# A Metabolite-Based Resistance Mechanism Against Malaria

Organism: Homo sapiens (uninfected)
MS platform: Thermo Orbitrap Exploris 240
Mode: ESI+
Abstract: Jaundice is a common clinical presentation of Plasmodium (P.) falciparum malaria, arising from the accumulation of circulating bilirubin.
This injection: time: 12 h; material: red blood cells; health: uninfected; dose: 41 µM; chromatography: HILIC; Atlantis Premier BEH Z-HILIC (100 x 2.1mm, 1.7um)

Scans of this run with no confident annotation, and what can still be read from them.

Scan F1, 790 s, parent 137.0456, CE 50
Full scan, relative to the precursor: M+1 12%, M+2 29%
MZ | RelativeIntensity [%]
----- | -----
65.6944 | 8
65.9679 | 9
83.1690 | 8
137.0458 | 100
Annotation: Ion formula C5H5N4O+; adduct and structure open. This scan alone may not settle the call.

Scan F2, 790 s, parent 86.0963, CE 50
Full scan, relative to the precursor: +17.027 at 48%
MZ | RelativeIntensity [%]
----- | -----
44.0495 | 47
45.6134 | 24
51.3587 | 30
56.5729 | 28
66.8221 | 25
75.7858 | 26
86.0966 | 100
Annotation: Ion formula C5H12N+; adduct and structure open. This scan alone may not settle the call.

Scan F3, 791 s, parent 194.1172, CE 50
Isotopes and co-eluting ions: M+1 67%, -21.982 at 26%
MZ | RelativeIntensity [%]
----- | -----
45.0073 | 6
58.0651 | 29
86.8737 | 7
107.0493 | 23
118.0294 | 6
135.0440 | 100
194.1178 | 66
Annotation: Neutral losses: C3H9N to 135.0440. Low-mass fragments fit 107.0493 C7H7O+, 58.0651 C3H8N+.

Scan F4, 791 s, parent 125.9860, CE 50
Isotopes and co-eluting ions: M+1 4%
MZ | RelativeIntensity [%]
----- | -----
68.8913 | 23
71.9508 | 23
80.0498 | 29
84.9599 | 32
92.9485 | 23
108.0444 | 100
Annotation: Unassigned.

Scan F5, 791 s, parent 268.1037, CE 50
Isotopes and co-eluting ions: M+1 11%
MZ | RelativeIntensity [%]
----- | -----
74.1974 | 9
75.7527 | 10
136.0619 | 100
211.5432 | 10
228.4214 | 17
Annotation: Ion formula C10H14N5O4+; adduct and structure open. This scan alone may not settle the call.
Ranked candidates for C10H13N5O4 [M+H]+: 2-(hydroxymethyl)-5-(2-imino-1H-purin-9-yl)oxolane-3,4-diol, N=c1nc2c(c[nH]1)ncn2C1OC(CO)C(O)C1O, p=6% | Adenosine, Nc1ncnc2c1ncn2C1OC(CO)C(O)C1O, p=4% | 2-(6-aminopurin-9-yl)-5-methoxyoxolane-3,4-diol, COC1OC(n2cnc3c(N)ncnc32)C(O)C1O, p=4% | Nc1nncc2c1ncn2C1OC(CO)C(O)C1O, p=3% | none of these, p=83%
Annotated peaks: 136.0619 C5H6N5+ loss of C5H8O4

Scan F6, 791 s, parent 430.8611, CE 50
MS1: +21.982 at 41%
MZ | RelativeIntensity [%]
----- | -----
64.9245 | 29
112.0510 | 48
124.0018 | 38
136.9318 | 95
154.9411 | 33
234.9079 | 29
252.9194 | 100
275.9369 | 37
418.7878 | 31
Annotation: Reads as inorganic or metal-containing ion.

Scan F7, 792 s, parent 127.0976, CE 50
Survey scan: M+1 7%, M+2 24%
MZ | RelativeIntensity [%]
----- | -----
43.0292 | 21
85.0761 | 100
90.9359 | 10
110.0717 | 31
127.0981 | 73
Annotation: C5H11N4+; most likely C5H10N4 as [M+H]+. No structure assigned. Class: Organonitrogen compounds.
Ranked candidates for C5H10N4 [M+H]+: 2-(3-cyanopropyl)guanidine, N#CCCCN=C(N)N, p=49% | 5,6-dihydro-1H-pyridazine-2-carboximidamide, N=C(N)N1C=CCCN1, p=4% | none of these, p=47%
Annotated peaks: 85.0761 C4H9N2+ loss of CH2N2 | 110.0717 C5H8N3+ loss of NH3 | 127.0981 C5H11N4+ precursor

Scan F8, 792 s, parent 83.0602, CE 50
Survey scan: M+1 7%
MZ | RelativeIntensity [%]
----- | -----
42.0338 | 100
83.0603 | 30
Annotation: Ion formula C4H7N2+; adduct and structure open. This scan alone may not settle the call.
Annotated peaks: 42.0338 C2H4N+ loss of C2H3N | 83.0603 C4H7N2+ precursor

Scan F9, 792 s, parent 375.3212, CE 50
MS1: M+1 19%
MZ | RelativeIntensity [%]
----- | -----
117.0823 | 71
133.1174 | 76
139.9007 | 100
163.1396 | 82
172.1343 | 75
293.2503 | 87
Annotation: Tentative composition C20H43N2O4+. This scan alone may not settle the call. Some main peaks are unassigned, so the spectrum may be mixed.

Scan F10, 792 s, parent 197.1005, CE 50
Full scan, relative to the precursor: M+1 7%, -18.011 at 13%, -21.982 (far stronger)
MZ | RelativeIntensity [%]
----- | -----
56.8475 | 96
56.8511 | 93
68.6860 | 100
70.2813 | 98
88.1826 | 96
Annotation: Ion formula C6H14N4NaO2+; adduct and structure open. This scan alone may not settle the call. Some main peaks are unassigned, so the spectrum may be mixed.

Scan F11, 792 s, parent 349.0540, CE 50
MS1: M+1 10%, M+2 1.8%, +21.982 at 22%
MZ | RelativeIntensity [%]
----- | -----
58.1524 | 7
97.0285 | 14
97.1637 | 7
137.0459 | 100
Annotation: [M+H]+ of C10H13N4O8P, probably Inosine-5'-monophosphate, O=c1nc[nH]c2c1ncn2C1OC(COP(=O)(O)O)C(O)C1O. Class: Purine nucleotides.
Ranked candidates for C10H13N4O8P [M+H]+: Inosine-5'-monophosphate, O=c1nc[nH]c2c1ncn2C1OC(COP(=O)(O)O)C(O)C1O, p=88% | none of these, p=12%
Annotated peaks: 97.0285 C5H5O2+ | 137.0459 C5H5N4O+ (piece *n1cnc2c(=O)nc[nH]c21)

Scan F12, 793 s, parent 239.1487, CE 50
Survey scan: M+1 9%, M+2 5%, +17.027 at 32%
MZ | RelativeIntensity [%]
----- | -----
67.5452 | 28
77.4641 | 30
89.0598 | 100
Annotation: Ion formula C10H23O6+; adduct and structure open. This scan alone may not settle the call.
Ranked candidates for C10H22O6 [M+H]+: pentaethylene glycol, OCCOCCOCCOCCOCCO, p=43% | none of these, p=57%
Annotated peaks: 89.0598 C4H9O2+ loss of C6H14O4

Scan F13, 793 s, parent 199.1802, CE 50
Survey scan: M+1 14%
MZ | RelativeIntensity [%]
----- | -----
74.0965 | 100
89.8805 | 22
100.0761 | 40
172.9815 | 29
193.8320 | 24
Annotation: C11H23N2O+; most likely C11H22N2O as [M+H]+. No structure assigned. Class: Organic carbonic acids and derivatives.
Ranked candidates for C11H22N2O [M+H]+: 3-cyclohexyl-1,1-diethylurea, CCN(CC)C(=O)NC1CCCCC1, p=37% | none of these, p=63%
Annotated peaks: 74.0965 C4H12N+ loss of C7H11NO | 100.0761 C5H10NO+ loss of C6H13N

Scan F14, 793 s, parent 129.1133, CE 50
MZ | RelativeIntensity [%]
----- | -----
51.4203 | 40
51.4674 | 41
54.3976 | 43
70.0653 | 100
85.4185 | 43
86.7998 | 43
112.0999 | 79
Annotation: C5H13N4+; most likely C5H12N4 as [M+H]+. No structure assigned. The spectrum may be mixed.

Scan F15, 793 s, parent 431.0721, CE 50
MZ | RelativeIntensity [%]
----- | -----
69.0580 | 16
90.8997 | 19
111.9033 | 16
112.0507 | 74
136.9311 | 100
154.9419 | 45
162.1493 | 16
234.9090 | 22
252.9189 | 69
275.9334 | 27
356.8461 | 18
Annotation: Tentative composition C11H21N4O10P2+. Some main peaks are unassigned, so the spectrum may be mixed. The spectrum may be mixed.

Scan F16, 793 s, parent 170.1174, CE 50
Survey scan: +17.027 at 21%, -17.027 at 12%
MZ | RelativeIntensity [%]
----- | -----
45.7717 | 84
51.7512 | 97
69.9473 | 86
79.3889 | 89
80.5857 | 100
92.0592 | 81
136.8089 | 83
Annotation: Ion formula C9H16NO2+; adduct and structure open. This scan alone may not settle the call. Some main peaks are unassigned, so the spectrum may be mixed.

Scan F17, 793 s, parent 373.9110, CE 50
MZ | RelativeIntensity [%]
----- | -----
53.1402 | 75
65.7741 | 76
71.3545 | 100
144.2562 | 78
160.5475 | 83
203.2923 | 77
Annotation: Reads as inorganic or metal-containing ion. This scan alone may not settle the call.

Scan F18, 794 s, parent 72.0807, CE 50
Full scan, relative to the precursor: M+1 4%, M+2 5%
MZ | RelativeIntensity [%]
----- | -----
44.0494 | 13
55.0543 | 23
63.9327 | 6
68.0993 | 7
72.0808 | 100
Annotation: C4H10N+; most likely C4H9N as [M+H]+. No structure assigned.
Ranked candidates for C4H9N [M+H]+: Pyrrolidine, C1CCNC1, p=18% | none of these, p=82%
Annotated peaks: 44.0494 C2H6N+ loss of C2H4 | 55.0543 C4H7+ loss of NH3 | 72.0808 C4H10N+ precursor

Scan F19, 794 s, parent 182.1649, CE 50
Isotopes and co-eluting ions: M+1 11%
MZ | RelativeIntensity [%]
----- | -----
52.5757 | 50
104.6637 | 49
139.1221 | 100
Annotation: C10H20N3+; most likely C10H19N3 as [M+H]+. No structure assigned. This scan alone may not settle the call.
Annotated peaks: 139.1221 C8H15N2+ loss of C2H5N
